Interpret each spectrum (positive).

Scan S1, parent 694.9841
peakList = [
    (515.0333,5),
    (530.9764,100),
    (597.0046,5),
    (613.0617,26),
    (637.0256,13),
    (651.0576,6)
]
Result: Reads as inorganic or metal-containing ion. A better scan would help confirm this. Retention time: 2.8 min.

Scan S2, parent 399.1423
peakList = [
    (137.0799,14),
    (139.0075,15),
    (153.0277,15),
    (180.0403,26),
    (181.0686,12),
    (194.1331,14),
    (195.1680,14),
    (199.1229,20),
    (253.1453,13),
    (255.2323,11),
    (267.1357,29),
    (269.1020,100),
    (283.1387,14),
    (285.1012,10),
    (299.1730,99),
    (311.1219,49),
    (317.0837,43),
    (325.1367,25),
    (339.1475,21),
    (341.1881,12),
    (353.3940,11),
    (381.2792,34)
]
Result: No confident match or formula. Retention time: 2.9 min.

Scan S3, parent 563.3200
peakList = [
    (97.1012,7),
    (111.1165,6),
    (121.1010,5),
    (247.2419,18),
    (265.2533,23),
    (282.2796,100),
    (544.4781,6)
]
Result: By mass alone: 111.1165 C8H15+, 97.1012 C7H13+. Retention time: 9.6 min.

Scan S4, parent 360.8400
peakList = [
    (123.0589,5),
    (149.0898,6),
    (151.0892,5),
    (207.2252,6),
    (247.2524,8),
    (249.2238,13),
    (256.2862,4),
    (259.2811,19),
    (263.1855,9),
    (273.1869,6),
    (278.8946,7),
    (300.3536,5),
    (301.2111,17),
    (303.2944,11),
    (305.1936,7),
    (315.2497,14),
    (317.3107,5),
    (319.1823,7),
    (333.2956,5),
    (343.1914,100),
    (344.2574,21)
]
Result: Reads as inorganic or metal-containing ion. A better scan would help confirm this. Retention time: 12.2 min.

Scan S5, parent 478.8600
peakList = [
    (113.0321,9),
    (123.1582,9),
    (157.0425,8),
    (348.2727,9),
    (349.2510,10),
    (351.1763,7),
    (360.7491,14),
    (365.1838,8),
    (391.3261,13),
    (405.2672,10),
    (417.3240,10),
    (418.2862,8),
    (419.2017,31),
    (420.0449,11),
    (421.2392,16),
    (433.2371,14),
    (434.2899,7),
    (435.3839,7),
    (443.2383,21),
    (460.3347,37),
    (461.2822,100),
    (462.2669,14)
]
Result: Reads as inorganic or metal-containing ion. A better scan would help confirm this. Retention time: 13.0 min.

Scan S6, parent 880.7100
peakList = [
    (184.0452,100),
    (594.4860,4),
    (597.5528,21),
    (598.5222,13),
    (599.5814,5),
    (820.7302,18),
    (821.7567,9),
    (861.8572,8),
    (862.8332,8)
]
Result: Best ion formula, uncertain: C52H99NO7P+. A better scan would help confirm this. Retention time: 24.9 min.

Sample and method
Instrument: LTQ Velos ETD
Run type: pooled QC
Method: LC-MS/MS lipidomics positive mode
Study: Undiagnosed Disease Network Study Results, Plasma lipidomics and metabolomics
